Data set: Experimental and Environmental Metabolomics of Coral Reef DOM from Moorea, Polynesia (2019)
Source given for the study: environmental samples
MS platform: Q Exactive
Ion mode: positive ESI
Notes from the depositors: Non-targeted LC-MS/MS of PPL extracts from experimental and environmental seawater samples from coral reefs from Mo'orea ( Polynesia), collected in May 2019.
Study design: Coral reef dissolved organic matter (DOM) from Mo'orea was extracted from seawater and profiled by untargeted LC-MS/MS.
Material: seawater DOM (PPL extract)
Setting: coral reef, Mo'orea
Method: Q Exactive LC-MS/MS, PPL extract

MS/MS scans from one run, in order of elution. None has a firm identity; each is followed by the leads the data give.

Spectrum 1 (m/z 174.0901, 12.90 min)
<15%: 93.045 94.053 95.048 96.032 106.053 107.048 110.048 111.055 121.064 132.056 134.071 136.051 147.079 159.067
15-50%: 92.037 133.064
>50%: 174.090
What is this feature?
Neutral losses: HCN to 147.079. Fragments with one fitting formula: 134.071 C7H8N3+, 132.056 C7H6N3+.

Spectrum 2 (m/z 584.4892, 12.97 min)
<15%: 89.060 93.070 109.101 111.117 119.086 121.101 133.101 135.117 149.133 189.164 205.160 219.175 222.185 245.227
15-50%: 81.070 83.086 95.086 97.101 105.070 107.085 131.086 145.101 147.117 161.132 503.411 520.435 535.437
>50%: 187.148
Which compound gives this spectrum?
Best ion formula, uncertain: C34H66NO6+.
Annotated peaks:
- 81.070 C6H9+
- 83.086 C6H11+
- 93.070 C7H9+
- 95.086 C7H11+
- 97.101 C7H13+
- 105.070 C8H9+
- 107.085 C8H11+
- 109.101 C8H13+
- 111.117 C8H15+
- 119.086 C9H11+
- 121.101 C9H13+
- 131.086 C10H11+
- 133.101 C10H13+
- 135.117 C10H15+
- 145.101 C11H13+
- 147.117 C11H15+
- 149.133 C11H17+
- 161.132 C12H17+
- 187.148 C14H19+
- 189.164 C14H21+
- 205.160 C14H21O+
- 219.175 C15H23O+
- 222.185 C14H24NO+
- 245.227 C18H29+
- 503.411 C32H55O4+
- 535.437 C33H59O5+

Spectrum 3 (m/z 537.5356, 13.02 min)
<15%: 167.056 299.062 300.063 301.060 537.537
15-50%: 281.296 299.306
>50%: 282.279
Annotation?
[M+H]+ of C34H68N2O2; probably N-[2-(hexadecanoylamino)ethyl]hexadecanamide, CCCCCCCCCCCCCCCC(=O)NCCNC(=O)CCCCCCCCCCCCCCC or a near isomer. Likely class: Fatty Acyls.
Ranked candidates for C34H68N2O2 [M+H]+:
- N-[2-(hexadecanoylamino)ethyl]hexadecanamide, CCCCCCCCCCCCCCCC(=O)NCCNC(=O)CCCCCCCCCCCCCCC (73%)
- 2-hexyl-N-[2-(2-hexyldecanoylamino)ethyl]decanamide, CCCCCCCCC(CCCCCC)C(=O)NCCNC(=O)C(CCCCCC)CCCCCCCC (4%)
- other (23%)
Annotated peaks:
- 281.296 C18H37N2+
- 282.279 C18H36NO+
- 299.306 C18H39N2O+
- 537.537 C34H69N2O2+ (precursor)

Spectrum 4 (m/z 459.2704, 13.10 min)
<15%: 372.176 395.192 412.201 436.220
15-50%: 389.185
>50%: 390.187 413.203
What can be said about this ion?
Composition C22H39N2O8+; not identified further. This ion alone may not settle the call. Much of the strong signal is not assigned to this ion.

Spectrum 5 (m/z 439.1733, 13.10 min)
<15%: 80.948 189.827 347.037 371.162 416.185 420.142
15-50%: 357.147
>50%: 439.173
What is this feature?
Best ion formula, uncertain: C20H32KO8+. This ion alone may not settle the call.
Annotated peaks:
- 357.147 C19H26KO4+
- 439.173 C20H32KO8+ (precursor)

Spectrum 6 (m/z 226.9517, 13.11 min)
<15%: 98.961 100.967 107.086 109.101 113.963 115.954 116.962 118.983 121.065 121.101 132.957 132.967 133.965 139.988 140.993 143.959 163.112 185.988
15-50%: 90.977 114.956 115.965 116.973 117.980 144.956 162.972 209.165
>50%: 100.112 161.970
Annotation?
Likely inorganic or metal-containing ion.

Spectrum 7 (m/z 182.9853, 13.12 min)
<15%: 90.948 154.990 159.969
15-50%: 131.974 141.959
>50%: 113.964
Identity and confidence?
Likely inorganic or metal-containing ion.

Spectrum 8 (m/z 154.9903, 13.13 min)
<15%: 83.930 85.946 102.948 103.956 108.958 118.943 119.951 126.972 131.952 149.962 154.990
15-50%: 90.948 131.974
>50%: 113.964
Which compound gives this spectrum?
Likely inorganic or metal-containing ion.
